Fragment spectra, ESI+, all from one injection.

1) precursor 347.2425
81.0705 16 C6H9+
93.0703 10 C7H9+
95.0860 17 C7H11+
107.0859 10 C8H11+
109.1016 14 C8H13+
119.0858 10 C9H11+
121.1014 14 C9H13+
131.0857 9 C10H11+
133.1013 14 C10H13+
135.1169 9 C10H15+
145.1012 12 C11H13+
147.1168 10 C11H15+
149.0961 11 C10H13O+ (loss of C8H22O5)
159.1170 11 C12H15+ (loss of C6H20O6)
173.1173 10 C9H17O3+ (loss of C9H18O3)
173.1327 8 C13H17+ (loss of C5H18O6)
177.1274 8 C12H17O+ (loss of C6H18O5)
239.1796 10
257.1898 17 C18H25O+ (loss of H10O5)
275.2006 100 C18H27O2+ (loss of H8O4)
293.2109 65 C18H29O3+ (loss of 3 H2O)
311.2218 10 C18H31O4+ (loss of 2 H2O)
Result: Ion C18H35O6+, likely [M+H]+ of C18H34O6; structure open. Class: Fatty Acyls. Estimated probability 0.99. Observed at 367 s.
Structure candidates for C18H34O6 [M+H]+, most likely first: Phloionic acid, O=C(O)CCCCCCCC(O)C(O)CCCCCCCC(=O)O, p=0.30 | none of these, p=0.70

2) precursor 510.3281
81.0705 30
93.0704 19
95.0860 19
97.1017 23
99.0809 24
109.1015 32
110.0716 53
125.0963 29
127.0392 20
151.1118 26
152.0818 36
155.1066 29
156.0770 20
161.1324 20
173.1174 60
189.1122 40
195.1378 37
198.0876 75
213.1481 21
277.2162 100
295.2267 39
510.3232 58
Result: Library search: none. Ranked ion formulas (unconfirmed): C25H44N5O6+ (score 0.16, explains 100%). Low-mass fragments fit 173.1174 C9H17O3+, 161.1324 C12H17+, 156.0770 C6H10N3O2+, 152.0818 C7H10N3O+, 151.1118 C10H15O+, 127.0392 C6H7O3+, 125.0963 C8H13O+, 109.1015 C8H13+, 99.0809 C6H11O+, 97.1017 C7H13+, 95.0860 C7H11+, 93.0704 C7H9+, 81.0705 C6H9+. Observed at 352 s.

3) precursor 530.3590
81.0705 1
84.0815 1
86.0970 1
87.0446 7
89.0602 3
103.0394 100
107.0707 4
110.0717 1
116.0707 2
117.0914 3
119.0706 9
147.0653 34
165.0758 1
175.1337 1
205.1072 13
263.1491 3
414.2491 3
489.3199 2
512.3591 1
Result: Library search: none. Formula: undetermined. Low-mass fragments fit 119.0706 C5H11O3+, 103.0394 C4H7O3+, 87.0446 C4H7O2+. Observed at 358 s.

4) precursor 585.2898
86.0970 12 C5H12N+
116.0709 25 C5H10NO2+
120.0810 20 C8H10N+
147.0442 4
154.0862 12 C8H12NO2+
182.0813 41 C9H12NO3+
184.0969 6 C9H14NO3+
204.1021 4 C12H14NO2+
205.1053 2
210.0761 17 C10H12NO4+
233.1645 4
249.1598 4
261.1601 2
263.1390 8 C14H19N2O3+
267.1704 7 C14H23N2O3+
277.1547 5 C15H21N2O3+
295.1653 100 C15H23N2O4+
323.1602 84 C16H23N2O5+
421.2316 2
439.2417 4
442.2336 19 C24H32N3O5+ (loss of C6H9NO3)
470.2282 2
Result: Ion C30H41N4O8+, likely [M+H]+ of C30H40N4O8; structure open. Estimated probability 0.76. Observed at 360 s.

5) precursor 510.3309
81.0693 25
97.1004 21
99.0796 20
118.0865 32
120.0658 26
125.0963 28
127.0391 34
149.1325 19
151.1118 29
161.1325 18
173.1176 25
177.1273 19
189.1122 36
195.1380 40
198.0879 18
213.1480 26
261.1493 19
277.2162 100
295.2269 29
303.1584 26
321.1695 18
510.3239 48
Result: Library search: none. Formula: undetermined. Low-mass fragments fit 173.1176 C9H17O3+, 161.1325 C12H17+, 151.1118 C10H15O+, 149.1325 C11H17+, 127.0391 C6H7O3+, 125.0963 C8H13O+, 120.0658 C4H10NO3+, 118.0865 C5H12NO2+, 81.0693 C6H9+. Observed at 358 s.

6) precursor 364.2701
79.0549 27 C6H7+
81.0705 48 C6H9+
83.0498 33 C5H7O+
83.0862 24 C6H11+
93.0704 43 C7H9+
95.0861 41 C7H11+
99.0809 33 C6H11O+
107.0859 25 C8H11+
133.1013 42 C10H13+
135.1169 33 C10H15+
149.1326 30 C11H17+
153.1275 100 C10H17O+
157.1012 17 C12H13+
159.1017 18 C8H15O3+
159.1169 24 C12H15+
175.0963 23 C8H15O4+ (loss of C10H23NO2)
175.1117 21 C12H15O+ (loss of C6H23NO5)
177.1275 47 C12H17O+ (loss of C6H21NO5)
193.1225 47 C12H17O2+ (loss of C6H21NO4)
257.1900 18
275.2006 67 C18H27O2+ (loss of H11NO4)
293.2109 44 C18H29O3+ (loss of H9NO3)
Result: A weak lead: FA 18:1;O4, C18H34O6, [M+NH4]+. Estimated probability 0.58. Observed at 333 s.

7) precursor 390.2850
81.0705 4
86.0606 25 C4H8NO+
93.0705 2
95.0860 3
104.0711 100 C4H10NO2+
107.0859 3
109.1015 5 C8H13+
121.1017 3
123.1171 4
137.0961 2
139.1121 3
173.1176 3
204.1597 11 C10H22NO3+ (loss of C10H18O3)
276.1808 7 C13H26NO5+ (loss of C7H14O)
291.1970 2
293.2116 2
301.2178 2
319.2282 4 C20H31O3+ (loss of H9NO3)
337.2367 5 C20H33O4+ (loss of 2 H2O + NH3)
354.2574 2
372.2681 4
390.2820 24 precursor
Result: Ion C20H40NO6+, likely [M+H]+ of C20H39NO6; structure open. This scan alone may not settle the call. Estimated probability 0.88. Observed at 336 s.
Structure candidates for C20H39NO6 [M+H]+, most likely first: O=C(O)CNC(=O)CCCCCCCC(O)C(O)CCCCCCCCO (in silico), p=0.10 | none of these, p=0.90

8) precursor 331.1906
81.0705 4 C6H9+
95.0860 6 C7H11+
155.0855 4
169.1012 4
173.0961 7 C12H13O+ (loss of C8H14O3)
185.0960 3
187.1118 7 C13H15O+ (loss of C7H12O3)
191.1066 3
197.0961 4 C14H13O+ (loss of C6H14O3)
199.1118 4
207.1169 3
209.1325 14 C16H17+ (loss of C4H10O4)
211.1118 49 C15H15O+ (loss of C5H12O3)
211.1445 6
225.1273 6 C16H17O+ (loss of C4H10O3)
249.1638 11 C19H21+ (loss of CH6O4)
254.1663 5
267.1743 100 C19H23O+ (loss of CH2O2 + H2O)
277.2159 3
285.1848 43 C19H25O2+ (loss of CH2O2)
313.1802 7 C20H25O3+ (loss of H2O)
331.1906 12 precursor
Result: Tentatively 15-Hydroxy-7-oxodehydroabietic acid, CC(C)(O)c1ccc2c(c1)C(=O)CC1C(C)(C(=O)O)CCCC21C or a related isomer (C20H26O4, [M+H]+). Class: Prenol lipids. Estimated probability 0.67. Observed at 344 s.
Structure candidates for C20H26O4 [M+H]+, most likely first: 15-Hydroxy-7-oxodehydroabietic acid, CC(C)(O)c1ccc2c(c1)C(=O)CC1C(C)(C(=O)O)CCCC21C, p=0.24 | C=C(CO)c1ccc2c(c1)C(O)CC1C(C)(C(=O)O)CCCC21C, p=0.12 | none of these, p=0.64

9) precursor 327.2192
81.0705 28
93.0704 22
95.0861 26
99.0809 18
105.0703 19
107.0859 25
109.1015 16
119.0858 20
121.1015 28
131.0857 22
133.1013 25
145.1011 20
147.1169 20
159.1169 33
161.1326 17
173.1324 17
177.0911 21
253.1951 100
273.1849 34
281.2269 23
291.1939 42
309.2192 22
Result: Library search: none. Formula: undetermined. Low-mass fragments fit 161.1326 C12H17+, 147.1169 C11H15+, 133.1013 C10H13+, 121.1015 C9H13+, 119.0858 C9H11+, 109.1015 C8H13+, 107.0859 C8H11+, 105.0703 C8H9+, 99.0809 C6H11O+, 95.0861 C7H11+, 93.0704 C7H9+, 81.0705 C6H9+. Observed at 356 s.

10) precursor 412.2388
81.0705 8 C6H9+
87.0447 100 C4H7O2+
93.0704 4
95.0860 10 C7H11+
99.0810 5 C6H11O+
102.0918 5
109.1015 5 C8H13+
117.0913 7 C6H13O2+
125.0964 5 C8H13O+
127.0756 7 C7H11O2+
145.0861 14 C7H13O3+
151.1118 4 C10H15O+
161.1326 4 C12H17+
189.1124 7 C9H17O4+
203.1277 6 C10H19O4+
277.2164 19
279.2317 18
295.2260 6
371.1826 6
394.2254 8 C18H36NO6S+ (loss of H2O)
394.3019 4
412.2359 20 precursor
Result: Tentative composition C18H38NO7S+. Estimated probability 0.50. Observed at 338 s.

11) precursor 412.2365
81.0705 42 C6H9+
87.0447 58 C4H7O2+
93.0704 10 C7H9+
95.0861 47 C7H11+
97.1017 12 C7H13+
99.0809 20 C6H11O+
109.1016 18 C8H13+
123.1171 12 C9H15+
125.0962 12 C8H13O+
137.1327 14 C10H17+
151.1118 18 C10H15O+
161.1326 20 C12H17+
163.1118 12 C11H15O+
173.1324 10 C13H17+
179.1431 19 C12H19O+
189.1122 19 C9H17O4+
277.2162 69
279.2319 100
295.2268 21
359.1888 12 C18H31O5S+ (loss of 2 H2O + NH3)
371.1828 18
412.2353 23 precursor
Result: Tentative composition C18H38NO7S+. Estimated probability 0.50. Observed at 336 s.

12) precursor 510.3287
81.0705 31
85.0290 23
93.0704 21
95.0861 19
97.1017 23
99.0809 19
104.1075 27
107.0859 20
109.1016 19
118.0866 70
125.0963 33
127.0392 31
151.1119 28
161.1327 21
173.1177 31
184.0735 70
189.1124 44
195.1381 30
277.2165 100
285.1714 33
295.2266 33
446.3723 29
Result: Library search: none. Formula: undetermined. Low-mass fragments fit 173.1177 C9H17O3+, 161.1327 C12H17+, 151.1119 C10H15O+, 127.0392 C6H7O3+, 125.0963 C8H13O+, 118.0866 C5H12NO2+, 109.1016 C8H13+, 107.0859 C8H11+, 104.1075 C5H14NO+, 99.0809 C6H11O+, 97.1017 C7H13+, 95.0861 C7H11+, 93.0704 C7H9+, 85.0290 C4H5O2+, 81.0705 C6H9+. Commonly read as 104.1075 (choline), though other structures fit. Observed at 361 s.

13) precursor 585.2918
86.0970 13 C5H12N+
116.0709 26 C5H10NO2+
120.0810 20 C8H10N+
147.0442 6 C9H7O2+
154.0862 12 C8H12NO2+
182.0813 41 C9H12NO3+
184.0969 6 C9H14NO3+
204.1019 7 C12H14NO2+
205.1055 4
210.0762 16 C10H12NO4+
233.1653 3
249.1598 4 C14H21N2O2+
263.1391 8 C14H19N2O3+
267.1706 8 C14H23N2O3+
277.1550 5 C15H21N2O3+
295.1653 100 C15H23N2O4+
323.1602 84 C16H23N2O5+
421.2316 3
438.2381 3
439.2424 10 C22H35N2O7+ (loss of C8H6N2O)
442.2336 20 C24H32N3O5+ (loss of C6H9NO3)
585.2995 3 precursor
Result: Ion C30H41N4O8+, likely [M+H]+ of C30H40N4O8; structure open. Estimated probability 0.75. Observed at 361 s.

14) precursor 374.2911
81.0705 1
88.0763 100 C4H10NO+
93.0704 1
95.0860 2
107.0860 1
109.1015 2
133.1016 1
155.1068 2
167.0703 1
173.1173 3
184.1337 1
242.1753 2
260.1856 32 C13H26NO4+ (loss of C7H14O)
263.1277 3
275.1641 1
281.1382 2
296.2214 1
303.1589 2
321.1699 4
338.2332 2
356.2402 3
374.2906 20 precursor
Result: Ion C20H40NO5+, likely [M+H]+ of C20H39NO5; structure open. Estimated probability 0.78. Observed at 342 s.

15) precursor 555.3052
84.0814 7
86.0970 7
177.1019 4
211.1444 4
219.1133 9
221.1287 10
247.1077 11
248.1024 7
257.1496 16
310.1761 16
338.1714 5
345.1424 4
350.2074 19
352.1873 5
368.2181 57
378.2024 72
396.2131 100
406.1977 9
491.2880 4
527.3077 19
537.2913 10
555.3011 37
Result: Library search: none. Formula: undetermined. Low-mass fragments fit 86.0970 C5H12N+, 84.0814 C5H10N+. Observed at 367 s.

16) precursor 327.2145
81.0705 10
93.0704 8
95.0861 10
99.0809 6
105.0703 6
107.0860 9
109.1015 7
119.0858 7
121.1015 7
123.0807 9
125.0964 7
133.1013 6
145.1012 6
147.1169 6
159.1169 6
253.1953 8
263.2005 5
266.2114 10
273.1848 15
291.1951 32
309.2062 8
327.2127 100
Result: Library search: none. Formula: undetermined. Low-mass fragments fit 159.1169 C12H15+, 147.1169 C11H15+, 145.1012 C11H13+, 133.1013 C10H13+, 125.0964 C8H13O+, 123.0807 C8H11O+, 121.1015 C9H13+, 119.0858 C9H11+, 109.1015 C8H13+, 107.0860 C8H11+, 105.0703 C8H9+, 99.0809 C6H11O+, 95.0861 C7H11+, 93.0704 C7H9+, 81.0705 C6H9+. Observed at 343 s.

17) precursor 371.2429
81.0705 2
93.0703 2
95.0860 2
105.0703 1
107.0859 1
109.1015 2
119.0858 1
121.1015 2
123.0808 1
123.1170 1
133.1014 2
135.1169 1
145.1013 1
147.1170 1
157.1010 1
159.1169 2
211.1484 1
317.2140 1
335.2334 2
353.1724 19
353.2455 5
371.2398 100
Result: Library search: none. Formula: undetermined. Low-mass fragments fit 159.1169 C12H15+, 157.1010 C12H13+, 147.1170 C11H15+, 145.1013 C11H13+, 135.1169 C10H15+, 133.1014 C10H13+, 123.1170 C9H15+, 123.0808 C8H11O+, 121.1015 C9H13+, 119.0858 C9H11+, 109.1015 C8H13+, 107.0859 C8H11+, 105.0703 C8H9+, 95.0860 C7H11+, 93.0703 C7H9+, 81.0705 C6H9+. Observed at 346 s.

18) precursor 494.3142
81.0705 26 C6H9+
86.0606 52 C4H8NO+
95.0859 19 C7H11+
104.0710 30 C4H10NO2+
151.1116 21 C10H15O+
182.0811 24 C9H12NO3+
245.1540 54 C16H21O2+
258.1850 52 C17H24NO+
277.2166 30 C18H29O2+
287.1647 100 C18H23O3+
304.1908 85 C18H26NO3+ (loss of C9H18O4)
312.1957 57
313.1797 20
330.2065 33 C20H28NO3+ (loss of C7H16O4)
376.2115 37 C21H30NO5+ (loss of C6H14O2)
394.2735 23 C26H36NO2+ (loss of CH8O5)
395.2577 25 C26H35O3+ (loss of CH9NO4)
412.2845 38 C26H38NO3+ (loss of CH6O4)
430.2958 43 C26H40NO4+ (loss of CH2O2 + H2O)
449.3372 32
458.3343 35
476.3003 39 C27H42NO6+ (loss of H2O)
Result: Ion C27H44NO7+, likely [M+H]+ of C27H43NO7; structure open. Estimated probability 0.86. Observed at 368 s.

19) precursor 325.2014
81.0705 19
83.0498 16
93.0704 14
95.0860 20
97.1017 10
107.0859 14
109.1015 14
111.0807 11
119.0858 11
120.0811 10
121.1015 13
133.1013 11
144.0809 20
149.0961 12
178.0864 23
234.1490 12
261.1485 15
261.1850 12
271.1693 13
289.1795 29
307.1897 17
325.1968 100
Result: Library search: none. Formula: undetermined. Precursor loses 2 H2O to 289.1795, 3 H2O to 271.1693, CH2O2 + H2O to 261.1850. Low-mass fragments fit 149.0961 C10H13O+, 144.0809 C10H10N+, 133.1013 C10H13+, 121.1015 C9H13+, 120.0811 C8H10N+, 119.0858 C9H11+, 111.0807 C7H11O+, 109.1015 C8H13+, 107.0859 C8H11+, 97.1017 C7H13+, 95.0860 C7H11+, 93.0704 C7H9+, 83.0498 C5H7O+, 81.0705 C6H9+. Commonly read as 120.0811 (phenylalanine immonium), though other structures fit. Observed at 336 s.

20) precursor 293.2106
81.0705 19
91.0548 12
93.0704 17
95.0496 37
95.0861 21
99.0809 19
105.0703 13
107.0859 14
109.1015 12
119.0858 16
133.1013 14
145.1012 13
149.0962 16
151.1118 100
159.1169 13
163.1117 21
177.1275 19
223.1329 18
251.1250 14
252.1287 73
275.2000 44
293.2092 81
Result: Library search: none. Formula: undetermined. Precursor loses H2O to 275.2000. Low-mass fragments fit 159.1169 C12H15+, 151.1118 C10H15O+, 149.0962 C10H13O+, 145.1012 C11H13+, 133.1013 C10H13+, 119.0858 C9H11+, 109.1015 C8H13+, 107.0859 C8H11+, 105.0703 C8H9+, 99.0809 C6H11O+, 95.0861 C7H11+, 95.0496 C6H7O+, 93.0704 C7H9+, 91.0548 C7H7+, 81.0705 C6H9+. Observed at 351 s.

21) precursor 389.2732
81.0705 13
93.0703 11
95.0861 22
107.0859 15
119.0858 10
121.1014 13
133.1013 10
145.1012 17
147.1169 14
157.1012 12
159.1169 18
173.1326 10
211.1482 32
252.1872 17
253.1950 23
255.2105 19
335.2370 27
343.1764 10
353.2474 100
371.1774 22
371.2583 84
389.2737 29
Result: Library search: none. Formula: undetermined. Low-mass fragments fit 173.1326 C13H17+, 159.1169 C12H15+, 157.1012 C12H13+, 147.1169 C11H15+, 145.1012 C11H13+, 133.1013 C10H13+, 121.1014 C9H13+, 119.0858 C9H11+, 107.0859 C8H11+, 95.0861 C7H11+, 93.0703 C7H9+, 81.0705 C6H9+. Observed at 368 s.

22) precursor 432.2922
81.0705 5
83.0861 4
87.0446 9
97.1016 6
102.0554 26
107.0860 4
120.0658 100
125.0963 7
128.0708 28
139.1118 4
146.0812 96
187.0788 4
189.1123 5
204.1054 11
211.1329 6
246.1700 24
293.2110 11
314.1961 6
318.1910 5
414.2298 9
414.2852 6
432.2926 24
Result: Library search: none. Ranked ion formulas (unconfirmed): C20H43NNaO7+ (score 0.09, explains 79%). Low-mass fragments fit 146.0812 C6H12NO3+, 128.0708 C6H10NO2+, 125.0963 C8H13O+, 120.0658 C4H10NO3+, 102.0554 C4H8NO2+, 97.1016 C7H13+, 87.0446 C4H7O2+, 81.0705 C6H9+. Observed at 341 s.

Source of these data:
Source: Mus musculus
MS platform: Q Exactive
Study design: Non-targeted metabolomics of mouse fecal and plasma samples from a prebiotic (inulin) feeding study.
Preparation in this study: Extraction with Phree phospholipid removal kit; LC-MS/MS on Q Exactive.
Sample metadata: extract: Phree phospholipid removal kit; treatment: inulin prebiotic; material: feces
Data set: Plasma and Fecal Samples
